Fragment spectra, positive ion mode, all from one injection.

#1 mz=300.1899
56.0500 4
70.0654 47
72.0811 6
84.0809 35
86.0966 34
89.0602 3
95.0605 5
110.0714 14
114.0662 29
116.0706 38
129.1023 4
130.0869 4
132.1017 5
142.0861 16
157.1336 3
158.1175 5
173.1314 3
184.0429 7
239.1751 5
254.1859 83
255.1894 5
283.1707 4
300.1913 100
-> Losses from the precursor: CH2O2 to 254.1859. By mass alone: 116.0706 C5H10NO2+, 95.0605 C5H7N2+, 86.0966 C5H12N+, 84.0809 C5H10N+, 72.0811 C4H10N+, 70.0654 C4H8N+. Commonly read as 86.0966 (leucine or isoleucine immonium), 84.0809 (lysine or pipecolate immonium), 70.0654 (proline immonium), though other structures fit. Tentative formulas, best first: C14H26N3O4+ (score 0.37, explains 91%). Retention 1.1 min.

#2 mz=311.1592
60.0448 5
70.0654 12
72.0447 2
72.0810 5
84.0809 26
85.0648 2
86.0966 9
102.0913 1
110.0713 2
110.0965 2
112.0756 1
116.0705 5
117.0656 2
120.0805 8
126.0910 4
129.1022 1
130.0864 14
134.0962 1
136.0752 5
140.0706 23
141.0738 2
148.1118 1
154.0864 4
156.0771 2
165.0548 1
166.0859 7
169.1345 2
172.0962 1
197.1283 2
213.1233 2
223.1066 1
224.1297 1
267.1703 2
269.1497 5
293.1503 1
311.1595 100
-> C15H23N2O5+; most likely C15H22N2O5 as [M+H]+. No structure assigned. Retention 1.1 min.
Peak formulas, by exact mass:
- m/z 311.1595 C15H23N2O5+ precursor
- m/z 293.1503 C15H21N2O4+
- m/z 269.1497 C13H21N2O4+
- m/z 267.1703 C14H23N2O3+
- m/z 224.1297 C12H18NO3+
- m/z 223.1066 C11H15N2O3+
- m/z 213.1233 C10H17N2O3+
- m/z 197.1283 C10H17N2O2+
- m/z 172.0962 C8H14NO3+
- m/z 169.1345 C9H17N2O+
- m/z 166.0859 C9H12NO2+
- m/z 165.0548 C9H9O3+
- m/z 154.0864 C8H12NO2+
- m/z 148.1118 C10H14N+
- m/z 140.0706 C7H10NO2+
- m/z 136.0752 C8H10NO+
- m/z 134.0962 C9H12N+
- m/z 130.0864 C6H12NO2+
- m/z 129.1022 C6H13N2O+
- m/z 126.0910 C7H12NO+
- m/z 120.0805 C8H10N+
- m/z 117.0656 C4H9N2O2+
- m/z 116.0705 C5H10NO2+
- m/z 112.0756 C6H10NO+
- m/z 110.0965 C7H12N+
- m/z 102.0913 C5H12NO+
- m/z 86.0966 C5H12N+
- m/z 85.0648 C5H9O+
- m/z 84.0809 C5H10N+
- m/z 72.0810 C4H10N+
- m/z 72.0447 C3H6NO+
- m/z 70.0654 C4H8N+
- m/z 60.0448 C2H6NO+

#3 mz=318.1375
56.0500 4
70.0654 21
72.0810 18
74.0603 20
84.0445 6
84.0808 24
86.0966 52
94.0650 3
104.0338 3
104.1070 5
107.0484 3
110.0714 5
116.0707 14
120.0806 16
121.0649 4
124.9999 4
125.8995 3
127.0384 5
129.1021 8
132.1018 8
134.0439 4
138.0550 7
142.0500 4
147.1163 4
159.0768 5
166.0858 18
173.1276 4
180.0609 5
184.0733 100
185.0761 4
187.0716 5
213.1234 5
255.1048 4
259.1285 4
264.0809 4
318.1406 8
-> By mass alone: 120.0806 C8H10N+, 116.0707 C5H10NO2+, 86.0966 C5H12N+, 84.0808 C5H10N+, 84.0445 C4H6NO+, 74.0603 C3H8NO+, 72.0810 C4H10N+, 70.0654 C4H8N+. Commonly read as 120.0806 (phenylalanine immonium), 84.0808 (lysine or pipecolate immonium), 70.0654 (proline immonium), though other structures fit. Tentative formulas, best first: C14H24NO5S+ (score 0.10, explains 84%). Retention 1.1 min.

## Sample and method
Organism or sample type: Mus musculus
Mass spectrometer: Q Exactive
Study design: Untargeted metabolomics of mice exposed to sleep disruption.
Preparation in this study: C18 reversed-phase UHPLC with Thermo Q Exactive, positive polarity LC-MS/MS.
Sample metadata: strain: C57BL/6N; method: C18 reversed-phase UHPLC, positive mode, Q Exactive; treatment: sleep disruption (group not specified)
Study: ONR MouseStudy
Tags: Sleep disruption
Accession: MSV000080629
